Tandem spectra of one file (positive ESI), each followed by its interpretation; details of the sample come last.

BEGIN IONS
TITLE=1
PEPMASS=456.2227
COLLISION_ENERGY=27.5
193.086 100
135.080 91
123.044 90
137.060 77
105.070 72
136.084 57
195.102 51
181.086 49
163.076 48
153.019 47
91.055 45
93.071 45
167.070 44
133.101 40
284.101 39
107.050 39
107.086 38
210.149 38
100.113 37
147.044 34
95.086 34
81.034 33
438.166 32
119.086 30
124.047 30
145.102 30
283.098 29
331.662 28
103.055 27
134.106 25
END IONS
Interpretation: Tentative composition C22H34NO9+. Confidence 0.90.
Peak formulas, by exact mass: 210.149 C12H20NO2+ | 195.102 C11H15O3+ | 193.086 C11H13O3+ | 181.086 C10H13O3+ | 167.070 C9H11O3+ | 163.076 C10H11O2+ | 153.019 C7H5O4+ | 147.044 C9H7O2+ | 145.102 C11H13+ | 137.060 C8H9O2+ | 135.080 C9H11O+ | 133.101 C10H13+ | 123.044 C7H7O2+ | 119.086 C9H11+ | 107.086 C8H11+ | 107.050 C7H7O+ | 105.070 C8H9+ | 95.086 C7H11+ | 93.071 C7H9+ | 91.055 C7H7+ | 81.034 C5H5O+

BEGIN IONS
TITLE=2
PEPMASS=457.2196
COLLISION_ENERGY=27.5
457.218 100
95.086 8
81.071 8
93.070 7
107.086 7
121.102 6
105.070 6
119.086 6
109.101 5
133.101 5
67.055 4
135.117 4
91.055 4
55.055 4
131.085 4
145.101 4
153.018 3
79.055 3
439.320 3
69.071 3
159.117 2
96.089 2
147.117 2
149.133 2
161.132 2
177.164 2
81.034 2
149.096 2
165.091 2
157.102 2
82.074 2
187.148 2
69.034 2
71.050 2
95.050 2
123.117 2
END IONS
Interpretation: Tentative composition C24H34NaO7+. Confidence 0.60.
Peak formulas, by exact mass: 457.218 C24H34NaO7+ (precursor) | 187.148 C14H19+ | 177.164 C13H21+ | 165.091 C10H13O2+ | 161.132 C12H17+ | 159.117 C12H15+ | 157.102 C12H13+ | 153.018 C7H5O4+ | 149.133 C11H17+ | 149.096 C10H13O+ | 147.117 C11H15+ | 145.101 C11H13+ | 135.117 C10H15+ | 133.101 C10H13+ | 131.085 C10H11+ | 123.117 C9H15+ | 121.102 C9H13+ | 119.086 C9H11+ | 109.101 C8H13+ | 107.086 C8H11+ | 105.070 C8H9+ | 95.086 C7H11+ | 95.050 C6H7O+ | 93.070 C7H9+ | 91.055 C7H7+ | 81.071 C6H9+ | 81.034 C5H5O+ | 79.055 C6H7+ | 71.050 C4H7O+ | 69.071 C5H9+ | 69.034 C4H5O+ | 67.055 C5H7+ | 55.055 C4H7+

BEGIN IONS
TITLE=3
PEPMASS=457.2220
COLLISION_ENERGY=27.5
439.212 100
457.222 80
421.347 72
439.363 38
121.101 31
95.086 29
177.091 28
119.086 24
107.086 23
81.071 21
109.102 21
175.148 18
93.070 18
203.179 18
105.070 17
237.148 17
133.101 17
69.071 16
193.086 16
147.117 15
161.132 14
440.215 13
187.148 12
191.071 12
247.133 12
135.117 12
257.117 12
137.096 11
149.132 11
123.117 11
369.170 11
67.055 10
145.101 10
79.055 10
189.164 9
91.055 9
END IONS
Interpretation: Tentative composition C26H33O7+. Confidence 0.84.
Peak formulas, by exact mass: 457.222 C26H33O7+ (precursor) | 439.212 C26H31O6+ | 369.170 C22H25O5+ | 257.117 C16H17O3+ | 247.133 C15H19O3+ | 203.179 C15H23+ | 193.086 C11H13O3+ | 191.071 C11H11O3+ | 189.164 C14H21+ | 187.148 C14H19+ | 177.091 C11H13O2+ | 175.148 C13H19+ | 161.132 C12H17+ | 149.132 C11H17+ | 147.117 C11H15+ | 145.101 C11H13+ | 137.096 C9H13O+ | 135.117 C10H15+ | 133.101 C10H13+ | 123.117 C9H15+ | 121.101 C9H13+ | 119.086 C9H11+ | 109.102 C8H13+ | 107.086 C8H11+ | 105.070 C8H9+ | 95.086 C7H11+ | 93.070 C7H9+ | 91.055 C7H7+ | 81.071 C6H9+ | 79.055 C6H7+ | 69.071 C5H9+ | 67.055 C5H7+

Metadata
Organism listed for the study: Callistemon rigidus
Acquired on: Q Exactive
Title: Reference metabolome of Callistemon rigidus, several tissues, redundant spectra removed
